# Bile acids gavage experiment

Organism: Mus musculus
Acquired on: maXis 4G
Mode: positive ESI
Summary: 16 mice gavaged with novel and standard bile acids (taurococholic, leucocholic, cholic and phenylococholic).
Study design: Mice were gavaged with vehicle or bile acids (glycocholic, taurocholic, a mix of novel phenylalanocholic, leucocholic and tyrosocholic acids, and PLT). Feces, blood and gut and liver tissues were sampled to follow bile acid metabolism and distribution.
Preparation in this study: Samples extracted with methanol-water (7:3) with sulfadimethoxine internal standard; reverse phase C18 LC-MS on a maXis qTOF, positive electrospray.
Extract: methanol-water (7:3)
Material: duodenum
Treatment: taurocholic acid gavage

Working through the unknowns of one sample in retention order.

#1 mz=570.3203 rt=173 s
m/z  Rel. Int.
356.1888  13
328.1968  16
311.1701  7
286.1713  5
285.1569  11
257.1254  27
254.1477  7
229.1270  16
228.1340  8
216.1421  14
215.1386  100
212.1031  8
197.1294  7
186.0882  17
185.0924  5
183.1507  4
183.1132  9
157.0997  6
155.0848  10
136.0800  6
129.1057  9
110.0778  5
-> C25H44N7O8+; most likely C25H43N7O8 as [M+H]+. No structure assigned. Confidence 0.71.
Peak formulas, by exact mass: 155.0848 C12H11+ | 183.1132 C9H15N2O2+ | 185.0924 C8H13N2O3+ | 186.0882 C7H12N3O3+ | 197.1294 C10H17N2O2+ | 212.1031 C9H14N3O3+ | 215.1386 C10H19N2O3+ | 228.1340 C10H18N3O3+ | 257.1254 C10H17N4O4+ | 285.1569 C12H21N4O4+ | 286.1713 C8H24N5O6+ | 356.1888 C10H26N7O7+

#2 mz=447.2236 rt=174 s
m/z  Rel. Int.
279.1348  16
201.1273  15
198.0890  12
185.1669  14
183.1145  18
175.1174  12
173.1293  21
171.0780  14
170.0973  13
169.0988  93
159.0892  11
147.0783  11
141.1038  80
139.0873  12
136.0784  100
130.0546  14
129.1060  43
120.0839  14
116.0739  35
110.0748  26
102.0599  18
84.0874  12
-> Small ions: 170.0973 C12H12N+, 139.0873 C7H11N2O+.

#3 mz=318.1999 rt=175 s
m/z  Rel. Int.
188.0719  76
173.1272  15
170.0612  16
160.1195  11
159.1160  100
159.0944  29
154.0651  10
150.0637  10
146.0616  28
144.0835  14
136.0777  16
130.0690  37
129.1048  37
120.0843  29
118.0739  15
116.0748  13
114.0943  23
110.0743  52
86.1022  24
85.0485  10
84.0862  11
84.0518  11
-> The ion is C14H28N3O5+. A better scan would help confirm this. Much of the strong signal is not assigned to this ion.

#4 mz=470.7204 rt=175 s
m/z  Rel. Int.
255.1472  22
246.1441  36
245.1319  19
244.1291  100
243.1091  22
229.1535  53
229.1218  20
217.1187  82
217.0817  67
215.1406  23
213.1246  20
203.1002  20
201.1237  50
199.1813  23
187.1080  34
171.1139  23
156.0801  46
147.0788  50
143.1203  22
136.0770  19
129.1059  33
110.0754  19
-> Small ions: 156.0801 C11H10N+.

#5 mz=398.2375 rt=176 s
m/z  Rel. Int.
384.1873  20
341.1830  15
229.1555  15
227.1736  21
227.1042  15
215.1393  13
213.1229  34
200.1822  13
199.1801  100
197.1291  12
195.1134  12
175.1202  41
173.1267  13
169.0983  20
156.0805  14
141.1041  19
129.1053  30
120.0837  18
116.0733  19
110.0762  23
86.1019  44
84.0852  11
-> Small ions: 156.0805 C11H10N+.

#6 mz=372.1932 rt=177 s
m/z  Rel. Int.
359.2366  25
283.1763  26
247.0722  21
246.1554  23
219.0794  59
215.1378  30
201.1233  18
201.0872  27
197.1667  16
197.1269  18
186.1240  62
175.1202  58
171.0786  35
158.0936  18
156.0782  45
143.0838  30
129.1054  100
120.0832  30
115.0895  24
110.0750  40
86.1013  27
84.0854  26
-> No annotation.

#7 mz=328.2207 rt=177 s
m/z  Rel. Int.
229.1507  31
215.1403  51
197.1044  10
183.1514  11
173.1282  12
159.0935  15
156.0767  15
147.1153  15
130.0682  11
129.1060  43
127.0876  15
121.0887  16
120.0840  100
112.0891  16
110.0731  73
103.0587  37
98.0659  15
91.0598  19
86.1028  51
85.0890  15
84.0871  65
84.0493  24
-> Ion formula probably C16H30N3O4+. A better scan would help confirm this. Much of the strong signal is not assigned to this ion.

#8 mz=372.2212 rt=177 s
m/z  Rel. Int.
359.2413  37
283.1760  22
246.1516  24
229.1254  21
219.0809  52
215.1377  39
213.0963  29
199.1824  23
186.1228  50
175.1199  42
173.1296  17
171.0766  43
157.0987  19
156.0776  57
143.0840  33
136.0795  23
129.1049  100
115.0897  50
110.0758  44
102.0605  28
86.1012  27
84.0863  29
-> Small ions: 171.0766 C7H11N2O3+.

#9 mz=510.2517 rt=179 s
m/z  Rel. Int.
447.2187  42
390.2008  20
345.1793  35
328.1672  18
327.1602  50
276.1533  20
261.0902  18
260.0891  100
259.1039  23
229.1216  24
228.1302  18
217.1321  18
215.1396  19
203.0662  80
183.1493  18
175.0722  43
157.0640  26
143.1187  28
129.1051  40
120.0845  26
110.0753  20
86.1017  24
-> Small ions: 143.1187 C7H15N2O+.

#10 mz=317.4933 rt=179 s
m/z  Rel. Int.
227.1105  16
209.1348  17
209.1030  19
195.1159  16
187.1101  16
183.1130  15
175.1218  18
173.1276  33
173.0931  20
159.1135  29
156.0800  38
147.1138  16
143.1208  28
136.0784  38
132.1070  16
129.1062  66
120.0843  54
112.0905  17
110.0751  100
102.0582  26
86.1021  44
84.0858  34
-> Unassigned.

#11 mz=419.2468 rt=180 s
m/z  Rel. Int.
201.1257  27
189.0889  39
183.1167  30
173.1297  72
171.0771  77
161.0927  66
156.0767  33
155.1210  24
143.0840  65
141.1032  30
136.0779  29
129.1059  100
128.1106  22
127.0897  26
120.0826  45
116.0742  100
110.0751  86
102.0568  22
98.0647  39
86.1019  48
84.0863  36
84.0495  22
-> Ion formula probably C18H35N4O7+. Much of the strong signal is not assigned to this ion.

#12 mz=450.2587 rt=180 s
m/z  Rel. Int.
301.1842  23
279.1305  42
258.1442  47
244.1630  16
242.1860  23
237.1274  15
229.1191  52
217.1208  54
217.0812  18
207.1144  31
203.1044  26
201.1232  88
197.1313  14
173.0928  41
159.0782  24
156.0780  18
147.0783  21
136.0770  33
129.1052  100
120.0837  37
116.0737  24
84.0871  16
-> Ion formula probably C21H41NO7P+. This spectrum alone may not be enough to confirm it.

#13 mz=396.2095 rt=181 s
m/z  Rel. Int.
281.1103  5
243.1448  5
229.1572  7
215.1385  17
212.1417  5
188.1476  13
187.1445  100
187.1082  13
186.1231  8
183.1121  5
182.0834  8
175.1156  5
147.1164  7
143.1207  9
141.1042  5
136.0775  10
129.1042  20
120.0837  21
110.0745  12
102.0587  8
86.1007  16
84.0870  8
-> Ion formula probably C19H30N3O6+. Confidence 0.56.
Peak formulas, by exact mass: 147.1164 C11H15+ | 183.1121 C9H15N2O2+ | 186.1231 C8H16N3O2+ | 187.1082 C8H15N2O3+ | 187.1445 C9H19N2O2+ | 215.1385 C10H19N2O3+
Chance of each structure for C19H29N3O6 [M+H]+: Thr-Ile-Tyr, CCC(C)C(NC(=O)C(N)C(C)O)C(=O)NC(Cc1ccc(O)cc1)C(=O)O: 0.15 | Ile-Thr-Tyr, CCC(C)C(N)C(=O)NC(C(=O)NC(Cc1ccc(O)cc1)C(=O)O)C(C)O: 0.03 | Leu-Thr-Tyr, CC(C)CC(N)C(=O)NC(C(=O)NC(Cc1ccc(O)cc1)C(=O)O)C(C)O: 0.03 | not listed: 0.79

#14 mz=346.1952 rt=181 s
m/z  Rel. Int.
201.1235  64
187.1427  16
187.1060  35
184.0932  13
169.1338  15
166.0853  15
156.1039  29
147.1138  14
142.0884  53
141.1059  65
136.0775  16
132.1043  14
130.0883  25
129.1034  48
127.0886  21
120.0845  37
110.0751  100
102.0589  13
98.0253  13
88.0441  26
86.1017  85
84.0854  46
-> Ion formula probably C15H28N3O6+. A better scan would help confirm this. Much of the strong signal is not assigned to this ion.

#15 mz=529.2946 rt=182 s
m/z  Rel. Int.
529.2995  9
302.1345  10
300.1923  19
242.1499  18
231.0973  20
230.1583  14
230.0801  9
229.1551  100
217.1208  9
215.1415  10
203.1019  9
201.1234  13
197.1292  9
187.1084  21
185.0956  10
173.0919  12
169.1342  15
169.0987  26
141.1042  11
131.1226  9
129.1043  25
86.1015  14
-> Small ions: 173.0919 C7H13N2O3+, 169.1342 C9H17N2O+.

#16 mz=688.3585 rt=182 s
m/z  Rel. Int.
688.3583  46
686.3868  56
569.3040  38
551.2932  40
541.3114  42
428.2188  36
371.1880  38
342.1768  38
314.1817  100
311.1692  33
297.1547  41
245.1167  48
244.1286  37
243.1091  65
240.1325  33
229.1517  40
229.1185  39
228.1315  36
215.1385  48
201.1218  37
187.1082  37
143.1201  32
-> Not annotated.

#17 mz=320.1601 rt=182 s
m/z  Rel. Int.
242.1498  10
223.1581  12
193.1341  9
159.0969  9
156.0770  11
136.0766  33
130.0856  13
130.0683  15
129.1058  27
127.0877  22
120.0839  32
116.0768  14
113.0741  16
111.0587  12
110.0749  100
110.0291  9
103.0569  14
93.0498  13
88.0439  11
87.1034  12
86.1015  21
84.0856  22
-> Small ions: 136.0766 C8H10NO+. Often a marker: 136.0766 (tyrosine immonium); isomers are possible.

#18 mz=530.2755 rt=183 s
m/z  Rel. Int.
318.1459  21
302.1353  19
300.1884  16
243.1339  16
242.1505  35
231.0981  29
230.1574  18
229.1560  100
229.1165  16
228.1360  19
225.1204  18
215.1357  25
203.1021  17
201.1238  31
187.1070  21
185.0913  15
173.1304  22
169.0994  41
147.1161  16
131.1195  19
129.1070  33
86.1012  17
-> Small ions: 147.1161 C11H15+.

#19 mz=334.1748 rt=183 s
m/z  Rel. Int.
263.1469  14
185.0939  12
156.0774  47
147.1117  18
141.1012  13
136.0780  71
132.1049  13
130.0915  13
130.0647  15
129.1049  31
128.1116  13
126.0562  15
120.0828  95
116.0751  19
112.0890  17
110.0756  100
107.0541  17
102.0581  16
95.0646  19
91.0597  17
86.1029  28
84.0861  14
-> Ion formula probably C17H24N3O4+. Another ion of the same compound would help confirm this. Much of the strong signal is not assigned to this ion.

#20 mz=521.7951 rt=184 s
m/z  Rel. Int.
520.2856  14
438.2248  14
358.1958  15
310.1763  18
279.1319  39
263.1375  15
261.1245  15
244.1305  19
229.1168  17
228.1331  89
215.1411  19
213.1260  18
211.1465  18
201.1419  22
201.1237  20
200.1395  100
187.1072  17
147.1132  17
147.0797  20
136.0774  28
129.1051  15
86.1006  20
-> Small ions: 147.1132 C6H15N2O2+.

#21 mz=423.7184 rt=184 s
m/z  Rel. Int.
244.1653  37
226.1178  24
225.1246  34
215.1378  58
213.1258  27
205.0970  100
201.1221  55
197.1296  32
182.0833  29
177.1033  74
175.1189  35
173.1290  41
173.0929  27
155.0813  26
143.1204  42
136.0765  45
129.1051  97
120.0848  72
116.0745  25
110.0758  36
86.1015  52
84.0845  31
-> Small ions: 136.0765 C8H10NO+. Often a marker: 136.0765 (tyrosine immonium); isomers are possible.

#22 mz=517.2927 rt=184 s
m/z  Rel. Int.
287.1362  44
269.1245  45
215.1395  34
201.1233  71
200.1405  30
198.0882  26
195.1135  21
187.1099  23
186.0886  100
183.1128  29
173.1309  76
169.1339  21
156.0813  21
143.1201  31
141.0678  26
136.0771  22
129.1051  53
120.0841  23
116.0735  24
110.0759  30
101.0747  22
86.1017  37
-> Small ions: 169.1339 C9H17N2O+, 156.0813 C11H10N+.
